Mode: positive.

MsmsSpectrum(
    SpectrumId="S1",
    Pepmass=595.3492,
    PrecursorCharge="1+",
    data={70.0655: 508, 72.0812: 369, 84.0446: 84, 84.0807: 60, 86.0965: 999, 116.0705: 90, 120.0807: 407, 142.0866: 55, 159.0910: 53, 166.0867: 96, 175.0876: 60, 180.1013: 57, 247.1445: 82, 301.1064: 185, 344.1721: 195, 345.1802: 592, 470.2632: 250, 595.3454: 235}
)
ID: Tentative composition C31H48N4NaO6+. Another ion of the same compound would help confirm this. Estimated probability 0.52. Retention 3.3 min.
Peaks: m/z 595.3454 C31H48N4NaO6+ precursor | m/z 344.1721 C20H23N3NaO+ | m/z 180.1013 C10H14NO2+ | m/z 175.0876 C10H11N2O+ | m/z 166.0867 C9H12NO2+ | m/z 159.0910 C10H11N2+ | m/z 142.0866 C7H12NO2+ | m/z 120.0807 C8H10N+ | m/z 116.0705 C5H10NO2+ | m/z 86.0965 C5H12N+ | m/z 84.0807 C5H10N+ | m/z 84.0446 C4H6NO+ | m/z 72.0812 C4H10N+ | m/z 70.0655 C4H8N+

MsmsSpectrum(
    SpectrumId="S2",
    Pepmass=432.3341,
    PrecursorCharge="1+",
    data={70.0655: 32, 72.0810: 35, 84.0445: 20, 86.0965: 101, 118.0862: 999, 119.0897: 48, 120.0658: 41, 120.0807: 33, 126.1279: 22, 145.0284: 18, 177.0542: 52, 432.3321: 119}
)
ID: By mass alone: 118.0862 C5H12NO2+, 86.0965 C5H12N+. Ranked ion formulas (unconfirmed): C23H46NO6+ (93% of fragment height). Retention 3.4 min.

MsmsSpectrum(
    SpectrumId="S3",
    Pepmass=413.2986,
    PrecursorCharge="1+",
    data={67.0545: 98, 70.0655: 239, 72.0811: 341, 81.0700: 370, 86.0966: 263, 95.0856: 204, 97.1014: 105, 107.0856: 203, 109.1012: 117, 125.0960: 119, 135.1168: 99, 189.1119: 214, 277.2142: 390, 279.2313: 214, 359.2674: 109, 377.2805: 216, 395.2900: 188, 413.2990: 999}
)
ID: Tentative composition C22H41N2O5+. Another ion of the same compound would help confirm this. Estimated probability 0.52. Retention 3.4 min.
Peaks: m/z 413.2990 C22H41N2O5+ precursor | m/z 395.2900 C22H39N2O4+ (loss of H2O) | m/z 377.2805 C22H37N2O3+ (loss of 2 H2O) | m/z 359.2674 C22H35N2O2+ (loss of 3 H2O) | m/z 279.2313 C18H31O2+ | m/z 189.1119 C9H17O4+ | m/z 135.1168 C10H15+ | m/z 125.0960 C8H13O+ | m/z 109.1012 C8H13+ | m/z 107.0856 C8H11+ | m/z 97.1014 C7H13+ | m/z 95.0856 C7H11+ | m/z 86.0966 C5H12N+ | m/z 81.0700 C6H9+ | m/z 72.0811 C4H10N+ | m/z 70.0655 C4H8N+ | m/z 67.0545 C5H7+

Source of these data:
Organism: Mus musculus
MS platform: Q Exactive
Study design: Male C57BL/6N mice were exposed to five days of sleep disruption followed by recovery sleep, and fecal metabolomes were compared with control mice at baseline and at days 2 and 4 of recovery. The study asks whether sleep disruption changes the fecal metabolome and microbiome.
Preparation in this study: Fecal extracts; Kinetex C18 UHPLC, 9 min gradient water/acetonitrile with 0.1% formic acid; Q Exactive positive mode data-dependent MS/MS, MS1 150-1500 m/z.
Strain: C57BL/6N
Method: C18 UHPLC, Q Exactive, positive mode
Material: feces
Dataset: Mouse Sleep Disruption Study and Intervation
Tags: Sleep Disruption
